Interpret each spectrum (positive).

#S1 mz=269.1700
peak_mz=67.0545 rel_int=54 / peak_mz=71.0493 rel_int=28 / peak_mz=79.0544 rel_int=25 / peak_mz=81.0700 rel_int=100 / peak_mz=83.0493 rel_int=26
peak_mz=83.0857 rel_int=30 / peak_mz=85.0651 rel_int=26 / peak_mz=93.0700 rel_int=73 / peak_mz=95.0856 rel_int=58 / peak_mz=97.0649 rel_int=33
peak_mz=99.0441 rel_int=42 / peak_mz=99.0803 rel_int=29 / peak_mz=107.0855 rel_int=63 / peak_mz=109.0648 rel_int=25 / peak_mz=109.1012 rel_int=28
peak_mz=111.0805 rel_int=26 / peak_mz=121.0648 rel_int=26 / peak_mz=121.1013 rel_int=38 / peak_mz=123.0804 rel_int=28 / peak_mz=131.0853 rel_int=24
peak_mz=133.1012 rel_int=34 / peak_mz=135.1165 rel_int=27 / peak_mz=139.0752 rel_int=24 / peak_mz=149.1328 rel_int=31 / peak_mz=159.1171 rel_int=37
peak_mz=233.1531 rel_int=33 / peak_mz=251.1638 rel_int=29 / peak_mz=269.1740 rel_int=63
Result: Low-mass fragments fit 149.1328 C11H17+, 133.1012 C10H13+, 121.1013 C9H13+, 109.1012 C8H13+, 107.0855 C8H11+, 95.0856 C7H11+, 93.0700 C7H9+, 85.0651 C5H9O+, 83.0857 C6H11+, 81.0700 C6H9+, 79.0544 C6H7+, 67.0545 C5H7+. No formula scored well. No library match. Eluted at 2.7 min.

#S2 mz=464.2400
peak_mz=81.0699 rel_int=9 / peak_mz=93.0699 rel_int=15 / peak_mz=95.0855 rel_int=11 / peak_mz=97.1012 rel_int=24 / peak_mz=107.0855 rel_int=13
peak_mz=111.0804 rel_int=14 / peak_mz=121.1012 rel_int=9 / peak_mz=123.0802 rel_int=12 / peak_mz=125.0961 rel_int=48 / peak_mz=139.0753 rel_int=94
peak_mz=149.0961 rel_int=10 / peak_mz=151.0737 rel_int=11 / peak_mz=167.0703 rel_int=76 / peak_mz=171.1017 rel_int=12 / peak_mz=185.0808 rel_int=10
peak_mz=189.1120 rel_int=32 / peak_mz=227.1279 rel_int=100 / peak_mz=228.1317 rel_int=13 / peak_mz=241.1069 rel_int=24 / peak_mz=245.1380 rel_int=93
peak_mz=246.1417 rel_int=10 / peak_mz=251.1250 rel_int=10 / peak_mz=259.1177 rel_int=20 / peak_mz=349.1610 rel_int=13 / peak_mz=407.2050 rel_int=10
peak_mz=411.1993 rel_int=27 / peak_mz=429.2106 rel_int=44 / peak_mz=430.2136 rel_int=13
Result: Low-mass fragments fit 121.1012 C9H13+, 107.0855 C8H11+, 97.1012 C7H13+, 95.0855 C7H11+, 93.0699 C7H9+, 81.0699 C6H9+. No formula scored well. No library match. Eluted at 2.7 min.

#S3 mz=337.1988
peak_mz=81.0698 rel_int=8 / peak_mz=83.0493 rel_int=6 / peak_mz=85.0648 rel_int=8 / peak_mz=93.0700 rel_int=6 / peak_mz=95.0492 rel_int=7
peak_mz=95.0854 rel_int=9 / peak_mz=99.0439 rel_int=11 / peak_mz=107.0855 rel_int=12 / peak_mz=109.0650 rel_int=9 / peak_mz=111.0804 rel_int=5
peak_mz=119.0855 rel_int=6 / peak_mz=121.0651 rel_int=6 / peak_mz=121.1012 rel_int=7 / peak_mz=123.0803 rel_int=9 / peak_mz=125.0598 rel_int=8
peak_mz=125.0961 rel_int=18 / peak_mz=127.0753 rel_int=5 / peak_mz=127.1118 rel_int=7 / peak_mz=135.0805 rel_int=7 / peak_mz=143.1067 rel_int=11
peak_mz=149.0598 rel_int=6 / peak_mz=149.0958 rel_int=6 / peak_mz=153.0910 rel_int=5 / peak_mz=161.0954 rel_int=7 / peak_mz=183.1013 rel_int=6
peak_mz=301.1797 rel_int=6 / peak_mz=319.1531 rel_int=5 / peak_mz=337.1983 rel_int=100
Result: Formula candidates: C19H29O5+ (100% of fragment height). Under C19H29O5+: main product ions: 301.1797 C19H25O3+, 183.1013 C10H15O3+, 161.0954 C11H13O+, 153.0910 C9H13O2+, 149.0958 C10H13O+, 149.0598 C9H9O2+, 143.1067 C8H15O2+, 135.0805 C9H11O+, 127.1118 C8H15O+, 127.0753 C7H11O2+, 125.0961 C8H13O+, 125.0598 C7H9O2+, 123.0803 C8H11O+, 121.1012 C9H13+, 121.0651 C8H9O+, 119.0855 C9H11+, 111.0804 C7H11O+, 109.0650 C7H9O+, 107.0855 C8H11+, 99.0439 C5H7O2+, 95.0854 C7H11+, 95.0492 C6H7O+, 93.0700 C7H9+, 85.0648 C5H9O+, 83.0493 C5H7O+, 81.0698 C6H9+. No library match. Eluted at 2.7 min.

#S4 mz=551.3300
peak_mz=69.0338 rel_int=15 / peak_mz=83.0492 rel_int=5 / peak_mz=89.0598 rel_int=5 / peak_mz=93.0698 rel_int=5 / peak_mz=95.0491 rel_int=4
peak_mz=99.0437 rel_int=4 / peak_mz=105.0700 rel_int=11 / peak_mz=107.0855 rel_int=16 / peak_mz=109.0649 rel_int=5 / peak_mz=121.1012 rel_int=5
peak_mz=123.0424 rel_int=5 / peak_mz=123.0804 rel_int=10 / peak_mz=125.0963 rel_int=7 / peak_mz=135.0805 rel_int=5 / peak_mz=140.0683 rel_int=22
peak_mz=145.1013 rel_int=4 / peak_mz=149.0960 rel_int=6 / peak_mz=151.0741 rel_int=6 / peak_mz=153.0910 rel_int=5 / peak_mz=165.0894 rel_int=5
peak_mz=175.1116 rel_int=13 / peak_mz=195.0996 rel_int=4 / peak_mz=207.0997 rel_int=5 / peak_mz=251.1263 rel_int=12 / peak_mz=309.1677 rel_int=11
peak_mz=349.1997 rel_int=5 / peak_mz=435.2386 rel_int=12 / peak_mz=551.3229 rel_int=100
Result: Low-mass fragments fit 145.1013 C11H13+, 121.1012 C9H13+, 107.0855 C8H11+, 105.0700 C8H9+, 93.0698 C7H9+, 89.0598 C4H9O2+, 69.0338 C4H5O+. Possible markers: 89.0598 (polyethylene glycol unit). No formula scored well. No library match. Eluted at 2.7 min.

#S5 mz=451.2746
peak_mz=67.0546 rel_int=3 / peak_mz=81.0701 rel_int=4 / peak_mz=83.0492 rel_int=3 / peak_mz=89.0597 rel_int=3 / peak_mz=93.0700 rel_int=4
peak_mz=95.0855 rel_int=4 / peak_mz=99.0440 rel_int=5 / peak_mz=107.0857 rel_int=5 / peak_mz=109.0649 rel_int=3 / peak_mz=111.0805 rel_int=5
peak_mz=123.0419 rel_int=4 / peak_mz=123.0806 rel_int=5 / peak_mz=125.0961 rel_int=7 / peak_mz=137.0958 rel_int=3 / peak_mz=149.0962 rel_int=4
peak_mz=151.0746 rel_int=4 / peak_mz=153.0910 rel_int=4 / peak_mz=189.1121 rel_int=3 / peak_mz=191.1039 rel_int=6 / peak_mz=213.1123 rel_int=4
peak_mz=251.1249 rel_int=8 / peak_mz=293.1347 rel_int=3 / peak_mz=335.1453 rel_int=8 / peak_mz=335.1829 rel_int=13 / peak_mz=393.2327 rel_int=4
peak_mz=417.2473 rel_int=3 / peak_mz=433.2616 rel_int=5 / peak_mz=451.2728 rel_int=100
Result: Low-mass fragments fit 107.0857 C8H11+, 95.0855 C7H11+, 93.0700 C7H9+, 89.0597 C4H9O2+, 81.0701 C6H9+, 67.0546 C5H7+. Possible markers: 89.0597 (polyethylene glycol unit). No formula scored well. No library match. Eluted at 2.7 min.

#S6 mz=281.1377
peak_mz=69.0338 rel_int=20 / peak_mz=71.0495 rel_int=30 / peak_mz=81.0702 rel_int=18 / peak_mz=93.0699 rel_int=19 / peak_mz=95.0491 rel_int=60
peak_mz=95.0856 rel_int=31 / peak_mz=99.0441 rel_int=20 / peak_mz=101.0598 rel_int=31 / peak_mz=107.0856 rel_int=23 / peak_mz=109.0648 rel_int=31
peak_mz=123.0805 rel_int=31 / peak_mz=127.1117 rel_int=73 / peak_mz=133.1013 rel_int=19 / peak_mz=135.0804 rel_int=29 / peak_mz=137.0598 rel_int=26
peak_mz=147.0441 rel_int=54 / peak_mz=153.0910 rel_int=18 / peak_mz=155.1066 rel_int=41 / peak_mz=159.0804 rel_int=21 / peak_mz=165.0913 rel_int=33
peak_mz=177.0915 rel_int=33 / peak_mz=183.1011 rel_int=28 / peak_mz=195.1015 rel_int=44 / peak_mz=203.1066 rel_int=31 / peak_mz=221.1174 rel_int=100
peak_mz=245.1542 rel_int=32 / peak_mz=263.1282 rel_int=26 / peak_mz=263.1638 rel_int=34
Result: C15H21O5+; most likely C15H20O5 as [M+H]+. No structure assigned. (p = 0.76). Eluted at 2.7 min.
Ranked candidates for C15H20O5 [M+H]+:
  Phaseic acid, CC(C=CC1(O)C2(C)COC1(C)CC(=O)C2)=CC(=O)O (0.31)
  something else (0.69)
Annotated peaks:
  263.1282 C15H19O4+
  221.1174 C13H17O3+
  203.1066 C13H15O2+
  195.1015 C11H15O3+
  183.1011 C10H15O3+
  177.0915 C11H13O2+
  165.0913 C10H13O2+
  159.0804 C11H11O+
  155.1066 C9H15O2+
  153.0910 C9H13O2+
  147.0441 C9H7O2+
  137.0598 C8H9O2+
  135.0804 C9H11O+
  133.1013 C10H13+
  127.1117 C8H15O+
  123.0805 C8H11O+
  109.0648 C7H9O+
  107.0856 C8H11+
  101.0598 C5H9O2+
  99.0441 C5H7O2+
  95.0856 C7H11+
  95.0491 C6H7O+
  93.0699 C7H9+
  81.0702 C6H9+
  71.0495 C4H7O+
  69.0338 C4H5O+

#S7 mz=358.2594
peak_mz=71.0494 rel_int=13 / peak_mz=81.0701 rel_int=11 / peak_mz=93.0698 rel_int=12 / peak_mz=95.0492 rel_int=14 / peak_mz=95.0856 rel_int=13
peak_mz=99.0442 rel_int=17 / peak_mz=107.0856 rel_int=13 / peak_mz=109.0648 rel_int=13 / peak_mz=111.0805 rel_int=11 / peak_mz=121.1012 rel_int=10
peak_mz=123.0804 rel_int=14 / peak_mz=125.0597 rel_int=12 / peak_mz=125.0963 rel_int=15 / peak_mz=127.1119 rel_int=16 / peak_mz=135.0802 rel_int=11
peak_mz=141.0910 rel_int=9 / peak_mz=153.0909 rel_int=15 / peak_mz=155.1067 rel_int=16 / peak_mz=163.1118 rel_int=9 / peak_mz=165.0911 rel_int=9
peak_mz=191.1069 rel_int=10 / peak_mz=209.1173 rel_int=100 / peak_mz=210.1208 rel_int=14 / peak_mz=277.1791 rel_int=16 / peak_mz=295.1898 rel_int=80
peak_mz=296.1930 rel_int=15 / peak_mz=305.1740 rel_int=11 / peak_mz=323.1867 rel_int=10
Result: C19H36NO5+; most likely C19H32O5 as [M+NH4]+. No structure assigned. This scan alone may not settle the call. (p = 0.81). Eluted at 2.8 min.
Annotated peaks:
  295.1898 C17H27O4+
  277.1791 C17H25O3+
  191.1069 C12H15O2+
  165.0911 C10H13O2+
  163.1118 C11H15O+
  155.1067 C9H15O2+
  153.0909 C9H13O2+
  141.0910 C8H13O2+
  135.0802 C9H11O+
  127.1119 C8H15O+
  125.0963 C8H13O+
  125.0597 C7H9O2+
  123.0804 C8H11O+
  121.1012 C9H13+
  111.0805 C7H11O+
  109.0648 C7H9O+
  107.0856 C8H11+
  99.0442 C5H7O2+
  95.0856 C7H11+
  95.0492 C6H7O+
  93.0698 C7H9+
  81.0701 C6H9+
  71.0494 C4H7O+

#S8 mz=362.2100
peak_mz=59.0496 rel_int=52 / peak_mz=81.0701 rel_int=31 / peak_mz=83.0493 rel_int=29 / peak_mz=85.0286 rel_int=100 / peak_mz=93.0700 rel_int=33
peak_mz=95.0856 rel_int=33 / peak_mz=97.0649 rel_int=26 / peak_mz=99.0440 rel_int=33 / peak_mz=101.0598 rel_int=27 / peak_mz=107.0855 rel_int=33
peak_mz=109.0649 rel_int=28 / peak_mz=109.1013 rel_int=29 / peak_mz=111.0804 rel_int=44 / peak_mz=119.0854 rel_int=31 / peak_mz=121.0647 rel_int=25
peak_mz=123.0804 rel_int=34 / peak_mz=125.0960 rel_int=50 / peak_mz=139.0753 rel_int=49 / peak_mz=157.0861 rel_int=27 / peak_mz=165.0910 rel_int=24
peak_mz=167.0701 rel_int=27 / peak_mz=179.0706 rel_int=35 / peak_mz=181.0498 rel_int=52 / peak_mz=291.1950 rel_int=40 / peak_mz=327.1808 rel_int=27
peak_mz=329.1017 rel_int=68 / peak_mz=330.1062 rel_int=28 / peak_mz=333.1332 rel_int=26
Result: Low-mass fragments fit 119.0854 C9H11+, 109.1013 C8H13+, 107.0855 C8H11+, 95.0856 C7H11+, 93.0700 C7H9+, 85.0286 C4H5O2+, 81.0701 C6H9+, 59.0496 C3H7O+. No formula scored well. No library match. Eluted at 2.8 min.

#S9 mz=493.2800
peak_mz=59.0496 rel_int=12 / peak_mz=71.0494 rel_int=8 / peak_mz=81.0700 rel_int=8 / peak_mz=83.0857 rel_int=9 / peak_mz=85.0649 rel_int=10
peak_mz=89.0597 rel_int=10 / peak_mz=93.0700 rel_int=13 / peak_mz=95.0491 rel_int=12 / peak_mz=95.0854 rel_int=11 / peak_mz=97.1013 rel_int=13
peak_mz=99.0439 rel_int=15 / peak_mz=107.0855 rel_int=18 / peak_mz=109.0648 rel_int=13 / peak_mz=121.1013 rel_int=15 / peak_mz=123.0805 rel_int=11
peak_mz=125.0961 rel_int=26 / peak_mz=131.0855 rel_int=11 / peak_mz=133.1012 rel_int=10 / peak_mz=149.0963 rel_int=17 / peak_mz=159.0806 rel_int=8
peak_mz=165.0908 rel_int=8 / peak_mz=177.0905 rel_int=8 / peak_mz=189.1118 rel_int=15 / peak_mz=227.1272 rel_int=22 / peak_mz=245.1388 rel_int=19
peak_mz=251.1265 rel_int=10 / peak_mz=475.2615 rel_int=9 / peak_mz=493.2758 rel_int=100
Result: Formula candidates: C27H41O8+ (100% of fragment height). Under C27H41O8+: peaks explained: 251.1265 C14H19O4+, 245.1388 C12H21O5+, 227.1272 C12H19O4+, 189.1118 C9H17O4+, 177.0905 C11H13O2+, 165.0908 C10H13O2+, 159.0806 C11H11O+, 149.0963 C10H13O+, 133.1012 C10H13+, 131.0855 C10H11+, 125.0961 C8H13O+, 123.0805 C8H11O+, 121.1013 C9H13+, 109.0648 C7H9O+, 107.0855 C8H11+, 99.0439 C5H7O2+, 97.1013 C7H13+, 95.0854 C7H11+, 95.0491 C6H7O+, 93.0700 C7H9+, 85.0649 C5H9O+, 83.0857 C6H11+, 81.0700 C6H9+, 71.0494 C4H7O+, 59.0496 C3H7O+. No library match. Eluted at 2.8 min.

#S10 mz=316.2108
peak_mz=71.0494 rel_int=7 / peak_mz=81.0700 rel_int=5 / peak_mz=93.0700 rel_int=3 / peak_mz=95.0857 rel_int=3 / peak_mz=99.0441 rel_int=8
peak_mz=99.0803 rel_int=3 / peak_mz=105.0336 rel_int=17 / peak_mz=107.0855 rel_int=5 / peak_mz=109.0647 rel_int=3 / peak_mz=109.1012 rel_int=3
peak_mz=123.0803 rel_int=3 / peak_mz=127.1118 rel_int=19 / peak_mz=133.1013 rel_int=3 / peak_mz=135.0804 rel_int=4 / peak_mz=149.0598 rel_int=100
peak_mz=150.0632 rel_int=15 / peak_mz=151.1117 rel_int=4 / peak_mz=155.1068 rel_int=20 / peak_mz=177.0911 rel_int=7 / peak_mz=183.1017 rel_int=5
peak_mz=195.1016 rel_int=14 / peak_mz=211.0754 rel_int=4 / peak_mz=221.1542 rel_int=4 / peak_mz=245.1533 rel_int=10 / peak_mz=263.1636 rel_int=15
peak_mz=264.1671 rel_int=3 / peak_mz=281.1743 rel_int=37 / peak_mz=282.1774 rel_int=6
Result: C16H30NO5+; most likely C16H26O5 as [M+NH4]+. No structure assigned. (p = 0.78). Eluted at 2.8 min.
Annotated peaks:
  281.1743 C16H25O4+
  263.1636 C16H23O3+
  245.1533 C16H21O2+
  221.1542 C14H21O2+
  183.1017 C10H15O3+
  155.1068 C9H15O2+
  151.1117 C10H15O+
  149.0598 C9H9O2+
  127.1118 C8H15O+
  107.0855 C8H11+
  105.0336 C7H5O+
  99.0441 C5H7O2+
  81.0700 C6H9+
  71.0494 C4H7O+

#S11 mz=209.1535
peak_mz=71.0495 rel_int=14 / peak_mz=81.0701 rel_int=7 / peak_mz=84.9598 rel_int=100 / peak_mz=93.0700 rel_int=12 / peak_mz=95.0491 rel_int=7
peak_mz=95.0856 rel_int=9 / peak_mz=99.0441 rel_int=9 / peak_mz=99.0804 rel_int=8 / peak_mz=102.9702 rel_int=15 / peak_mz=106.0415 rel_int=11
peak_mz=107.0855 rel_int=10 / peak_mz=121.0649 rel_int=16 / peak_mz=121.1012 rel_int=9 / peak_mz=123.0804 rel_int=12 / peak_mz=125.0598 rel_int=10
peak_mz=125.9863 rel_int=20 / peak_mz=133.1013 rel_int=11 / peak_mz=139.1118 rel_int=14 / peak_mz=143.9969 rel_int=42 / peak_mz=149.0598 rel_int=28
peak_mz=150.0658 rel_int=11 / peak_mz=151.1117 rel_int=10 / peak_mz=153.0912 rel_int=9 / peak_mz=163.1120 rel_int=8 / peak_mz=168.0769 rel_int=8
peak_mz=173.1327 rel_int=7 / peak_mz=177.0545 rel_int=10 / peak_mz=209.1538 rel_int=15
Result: C13H21O2+; most likely C13H20O2 as [M+H]+. No structure assigned. Much of the strong signal is not assigned to this ion. Eluted at 2.8 min.

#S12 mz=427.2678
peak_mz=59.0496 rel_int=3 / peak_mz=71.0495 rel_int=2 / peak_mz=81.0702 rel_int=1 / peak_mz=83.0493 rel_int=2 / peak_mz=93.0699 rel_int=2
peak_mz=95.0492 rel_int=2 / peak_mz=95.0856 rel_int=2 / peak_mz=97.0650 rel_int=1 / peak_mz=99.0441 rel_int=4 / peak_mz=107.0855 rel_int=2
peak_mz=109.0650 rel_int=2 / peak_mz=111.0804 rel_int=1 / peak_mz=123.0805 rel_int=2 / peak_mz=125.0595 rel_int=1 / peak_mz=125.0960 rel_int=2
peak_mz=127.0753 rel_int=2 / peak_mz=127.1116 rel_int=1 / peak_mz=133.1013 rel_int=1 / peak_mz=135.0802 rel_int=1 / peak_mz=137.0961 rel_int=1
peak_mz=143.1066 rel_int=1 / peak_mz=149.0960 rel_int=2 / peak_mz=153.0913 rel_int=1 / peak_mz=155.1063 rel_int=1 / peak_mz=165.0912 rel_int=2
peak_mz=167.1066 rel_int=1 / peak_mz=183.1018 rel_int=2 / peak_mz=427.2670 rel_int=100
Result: Ion formula probably C21H40NaO7+. This ion alone may not settle the call. (p = 0.67). Eluted at 2.8 min.
Annotated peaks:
  427.2670 C21H40NaO7+ (precursor)
  183.1018 C10H15O3+
  167.1066 C10H15O2+
  165.0912 C10H13O2+
  155.1063 C9H15O2+
  153.0913 C9H13O2+
  149.0960 C10H13O+
  143.1066 C8H15O2+
  137.0961 C9H13O+
  135.0802 C9H11O+
  133.1013 C10H13+
  127.1116 C8H15O+
  127.0753 C7H11O2+
  125.0960 C8H13O+
  125.0595 C7H9O2+
  123.0805 C8H11O+
  111.0804 C7H11O+
  109.0650 C7H9O+
  107.0855 C8H11+
  99.0441 C5H7O2+
  97.0650 C6H9O+
  95.0856 C7H11+
  95.0492 C6H7O+
  93.0699 C7H9+
  83.0493 C5H7O+
  81.0702 C6H9+
  71.0495 C4H7O+
  59.0496 C3H7O+

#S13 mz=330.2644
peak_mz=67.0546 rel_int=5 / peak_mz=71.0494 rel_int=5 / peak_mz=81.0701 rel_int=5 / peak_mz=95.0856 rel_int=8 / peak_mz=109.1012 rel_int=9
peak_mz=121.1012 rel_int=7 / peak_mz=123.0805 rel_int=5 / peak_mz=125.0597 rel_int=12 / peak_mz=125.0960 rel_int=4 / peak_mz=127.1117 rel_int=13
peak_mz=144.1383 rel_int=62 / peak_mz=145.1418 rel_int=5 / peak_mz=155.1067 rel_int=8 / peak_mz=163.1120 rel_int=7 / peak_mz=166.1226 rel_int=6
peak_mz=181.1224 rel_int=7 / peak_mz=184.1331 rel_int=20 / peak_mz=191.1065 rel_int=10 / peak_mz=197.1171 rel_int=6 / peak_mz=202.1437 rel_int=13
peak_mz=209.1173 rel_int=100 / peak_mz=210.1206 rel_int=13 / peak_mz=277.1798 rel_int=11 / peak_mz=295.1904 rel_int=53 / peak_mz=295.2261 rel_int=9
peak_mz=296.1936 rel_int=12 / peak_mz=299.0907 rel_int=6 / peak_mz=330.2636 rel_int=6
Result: C18H36NO4+; most likely C18H35NO4 as [M+H]+. No structure assigned. Much of the strong signal is not assigned to this ion. Eluted at 2.8 min.

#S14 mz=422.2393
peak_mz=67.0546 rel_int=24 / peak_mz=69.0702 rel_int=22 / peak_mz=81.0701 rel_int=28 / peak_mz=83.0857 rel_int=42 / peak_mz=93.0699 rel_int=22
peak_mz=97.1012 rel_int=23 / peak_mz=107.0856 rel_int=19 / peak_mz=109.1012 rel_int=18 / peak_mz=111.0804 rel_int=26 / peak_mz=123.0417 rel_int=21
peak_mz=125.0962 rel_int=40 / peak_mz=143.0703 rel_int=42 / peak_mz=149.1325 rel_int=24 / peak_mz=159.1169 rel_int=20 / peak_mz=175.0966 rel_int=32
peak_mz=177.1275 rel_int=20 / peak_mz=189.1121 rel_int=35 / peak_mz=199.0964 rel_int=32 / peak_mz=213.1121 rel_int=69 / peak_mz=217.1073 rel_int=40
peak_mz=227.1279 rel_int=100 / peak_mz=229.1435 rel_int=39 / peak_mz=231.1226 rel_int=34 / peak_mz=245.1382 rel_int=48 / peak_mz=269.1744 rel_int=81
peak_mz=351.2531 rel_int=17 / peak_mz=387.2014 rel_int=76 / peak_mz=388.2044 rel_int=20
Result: Ion formula probably C19H36NO9+. Eluted at 2.8 min.
Annotated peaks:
  387.2014 C19H31O8+
  269.1744 C15H25O4+
  245.1382 C12H21O5+
  231.1226 C11H19O5+
  229.1435 C12H21O4+
  227.1279 C12H19O4+
  217.1073 C10H17O5+
  213.1121 C11H17O4+
  199.0964 C10H15O4+
  189.1121 C9H17O4+
  177.1275 C12H17O+
  175.0966 C8H15O4+
  159.1169 C12H15+
  149.1325 C11H17+
  143.0703 C7H11O3+
  125.0962 C8H13O+
  111.0804 C7H11O+
  109.1012 C8H13+
  107.0856 C8H11+
  97.1012 C7H13+
  93.0699 C7H9+
  83.0857 C6H11+
  81.0701 C6H9+
  69.0702 C5H9+
  67.0546 C5H7+

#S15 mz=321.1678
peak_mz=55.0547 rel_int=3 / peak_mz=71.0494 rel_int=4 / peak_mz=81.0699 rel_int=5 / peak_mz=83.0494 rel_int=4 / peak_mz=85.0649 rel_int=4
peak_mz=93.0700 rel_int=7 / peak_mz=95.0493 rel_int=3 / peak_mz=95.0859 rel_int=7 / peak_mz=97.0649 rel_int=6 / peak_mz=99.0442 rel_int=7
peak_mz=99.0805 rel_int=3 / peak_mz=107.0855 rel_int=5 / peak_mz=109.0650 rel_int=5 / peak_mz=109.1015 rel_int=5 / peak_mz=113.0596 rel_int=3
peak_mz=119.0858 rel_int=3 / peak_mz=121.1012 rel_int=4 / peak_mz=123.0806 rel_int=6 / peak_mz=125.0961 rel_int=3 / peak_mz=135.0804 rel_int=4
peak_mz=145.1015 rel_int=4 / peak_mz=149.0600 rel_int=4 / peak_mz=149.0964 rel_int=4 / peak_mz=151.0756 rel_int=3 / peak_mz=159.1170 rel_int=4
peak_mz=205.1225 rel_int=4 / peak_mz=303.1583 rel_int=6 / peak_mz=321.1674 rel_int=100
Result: Ion formula probably C18H25O5+. This scan alone may not settle the call. (p = 0.79). Eluted at 2.8 min.
Annotated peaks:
  321.1674 C18H25O5+ (precursor)
  303.1583 C18H23O4+
  205.1225 C13H17O2+
  159.1170 C12H15+
  151.0756 C9H11O2+
  149.0964 C10H13O+
  149.0600 C9H9O2+
  145.1015 C11H13+
  135.0804 C9H11O+
  125.0961 C8H13O+
  123.0806 C8H11O+
  121.1012 C9H13+
  119.0858 C9H11+
  113.0596 C6H9O2+
  109.1015 C8H13+
  109.0650 C7H9O+
  107.0855 C8H11+
  99.0805 C6H11O+
  99.0442 C5H7O2+
  97.0649 C6H9O+
  95.0859 C7H11+
  95.0493 C6H7O+
  93.0700 C7H9+
  85.0649 C5H9O+
  83.0494 C5H7O+
  81.0699 C6H9+
  71.0494 C4H7O+
  55.0547 C4H7+

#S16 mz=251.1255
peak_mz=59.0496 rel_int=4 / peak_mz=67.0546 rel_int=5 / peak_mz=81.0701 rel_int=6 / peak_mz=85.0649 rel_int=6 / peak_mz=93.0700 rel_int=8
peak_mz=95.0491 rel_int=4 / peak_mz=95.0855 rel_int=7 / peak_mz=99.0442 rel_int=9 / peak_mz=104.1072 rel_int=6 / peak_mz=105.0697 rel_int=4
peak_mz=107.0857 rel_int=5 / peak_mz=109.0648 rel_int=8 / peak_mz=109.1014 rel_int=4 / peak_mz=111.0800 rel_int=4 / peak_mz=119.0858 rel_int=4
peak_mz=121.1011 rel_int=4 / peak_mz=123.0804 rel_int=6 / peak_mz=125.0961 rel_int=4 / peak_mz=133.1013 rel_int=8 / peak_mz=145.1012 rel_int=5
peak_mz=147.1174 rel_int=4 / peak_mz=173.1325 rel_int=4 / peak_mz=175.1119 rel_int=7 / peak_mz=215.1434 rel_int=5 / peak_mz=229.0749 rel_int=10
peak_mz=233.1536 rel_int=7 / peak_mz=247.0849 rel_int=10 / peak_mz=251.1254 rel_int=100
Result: C12H20NaO4+; most likely C12H20O4 as [M+Na]+. No structure assigned. (p = 0.80). Eluted at 2.8 min.
Annotated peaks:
  251.1254 C12H20NaO4+ (precursor)
  175.1119 C12H15O+
  147.1174 C11H15+
  145.1012 C11H13+
  133.1013 C10H13+
  125.0961 C8H13O+
  123.0804 C8H11O+
  121.1011 C9H13+
  119.0858 C9H11+
  111.0800 C7H11O+
  109.1014 C8H13+
  109.0648 C7H9O+
  107.0857 C8H11+
  105.0697 C8H9+
  99.0442 C5H7O2+
  95.0855 C7H11+
  95.0491 C6H7O+
  93.0700 C7H9+
  85.0649 C5H9O+
  81.0701 C6H9+
  67.0546 C5H7+
  59.0496 C3H7O+

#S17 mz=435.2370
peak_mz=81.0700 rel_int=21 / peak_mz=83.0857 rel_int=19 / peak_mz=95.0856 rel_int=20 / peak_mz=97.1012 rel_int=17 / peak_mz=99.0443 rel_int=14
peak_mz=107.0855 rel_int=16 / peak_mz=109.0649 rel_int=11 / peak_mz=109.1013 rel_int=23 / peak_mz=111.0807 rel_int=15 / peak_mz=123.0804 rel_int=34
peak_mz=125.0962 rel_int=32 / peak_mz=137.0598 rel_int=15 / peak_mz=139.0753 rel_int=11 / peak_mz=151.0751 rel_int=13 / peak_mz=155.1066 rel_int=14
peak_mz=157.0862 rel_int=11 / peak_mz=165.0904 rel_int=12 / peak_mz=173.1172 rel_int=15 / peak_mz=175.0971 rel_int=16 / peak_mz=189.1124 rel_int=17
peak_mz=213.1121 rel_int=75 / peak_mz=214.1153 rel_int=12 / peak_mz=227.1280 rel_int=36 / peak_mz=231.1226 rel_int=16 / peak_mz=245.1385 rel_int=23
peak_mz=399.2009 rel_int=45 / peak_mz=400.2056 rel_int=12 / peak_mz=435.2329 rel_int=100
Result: Low-mass fragments fit 157.0862 C8H13O3+, 111.0807 C7H11O+, 109.1013 C8H13+, 107.0855 C8H11+, 99.0443 C5H7O2+, 97.1012 C7H13+, 95.0856 C7H11+, 83.0857 C6H11+, 81.0700 C6H9+. No formula scored well. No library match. Eluted at 2.8 min.

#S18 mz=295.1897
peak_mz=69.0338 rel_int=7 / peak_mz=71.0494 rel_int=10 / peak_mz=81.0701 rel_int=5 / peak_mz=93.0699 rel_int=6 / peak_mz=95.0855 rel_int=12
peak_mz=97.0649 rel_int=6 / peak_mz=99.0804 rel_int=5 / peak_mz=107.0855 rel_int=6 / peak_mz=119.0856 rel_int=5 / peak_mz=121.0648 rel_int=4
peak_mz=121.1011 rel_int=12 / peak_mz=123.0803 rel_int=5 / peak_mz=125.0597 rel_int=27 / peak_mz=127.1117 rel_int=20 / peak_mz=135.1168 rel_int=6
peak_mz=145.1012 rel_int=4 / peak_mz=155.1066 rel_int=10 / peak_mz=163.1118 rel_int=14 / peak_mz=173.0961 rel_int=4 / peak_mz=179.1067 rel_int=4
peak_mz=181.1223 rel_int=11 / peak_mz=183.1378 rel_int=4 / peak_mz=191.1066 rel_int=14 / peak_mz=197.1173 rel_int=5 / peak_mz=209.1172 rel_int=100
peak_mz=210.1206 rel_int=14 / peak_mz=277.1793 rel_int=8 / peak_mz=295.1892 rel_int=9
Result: C17H27O4+; most likely C17H26O4 as [M+H]+. No structure assigned. (p = 0.87). Eluted at 2.8 min.
Annotated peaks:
  295.1892 C17H27O4+ (precursor)
  277.1793 C17H25O3+
  209.1172 C12H17O3+
  197.1173 C11H17O3+
  191.1066 C12H15O2+
  181.1223 C11H17O2+
  163.1118 C11H15O+
  155.1066 C9H15O2+
  135.1168 C10H15+
  127.1117 C8H15O+
  125.0597 C7H9O2+
  123.0803 C8H11O+
  121.1011 C9H13+
  119.0856 C9H11+
  107.0855 C8H11+
  99.0804 C6H11O+
  97.0649 C6H9O+
  95.0855 C7H11+
  93.0699 C7H9+
  81.0701 C6H9+
  71.0494 C4H7O+
  69.0338 C4H5O+

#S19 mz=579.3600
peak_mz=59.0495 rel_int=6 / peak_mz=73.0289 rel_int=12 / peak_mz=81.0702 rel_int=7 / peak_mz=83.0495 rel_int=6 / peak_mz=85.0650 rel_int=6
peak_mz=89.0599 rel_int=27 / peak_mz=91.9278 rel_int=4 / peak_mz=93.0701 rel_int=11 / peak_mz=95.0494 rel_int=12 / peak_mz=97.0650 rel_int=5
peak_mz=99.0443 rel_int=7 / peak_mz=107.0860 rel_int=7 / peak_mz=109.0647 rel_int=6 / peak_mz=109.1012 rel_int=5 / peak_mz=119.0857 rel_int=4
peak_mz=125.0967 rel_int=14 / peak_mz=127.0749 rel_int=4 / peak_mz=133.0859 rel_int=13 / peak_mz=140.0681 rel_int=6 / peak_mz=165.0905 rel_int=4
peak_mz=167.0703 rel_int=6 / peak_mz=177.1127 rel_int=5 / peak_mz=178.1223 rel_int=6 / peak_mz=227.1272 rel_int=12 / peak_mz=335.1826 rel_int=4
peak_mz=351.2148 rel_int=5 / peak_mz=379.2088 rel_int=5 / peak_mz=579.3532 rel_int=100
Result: Low-mass fragments fit 125.0967 C8H13O+, 119.0857 C9H11+, 109.1012 C8H13+, 107.0860 C8H11+, 99.0443 C5H7O2+, 97.0650 C6H9O+, 93.0701 C7H9+, 89.0599 C4H9O2+, 85.0650 C5H9O+, 83.0495 C5H7O+, 81.0702 C6H9+, 73.0289 C3H5O2+, 59.0495 C3H7O+. Possible markers: 89.0599 (polyethylene glycol unit). Formula candidates: C31H51N2O8+ (96% of fragment height). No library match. Eluted at 2.8 min.

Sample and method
Organism or sample type: Homo sapiens
Acquired on: Q Exactive
Method: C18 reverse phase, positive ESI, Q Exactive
Material: oral cavity swab
Extract: ethanol-water (9:1)
Time: day 0
Keywords: SEED, untargeted metabolomics, fecal
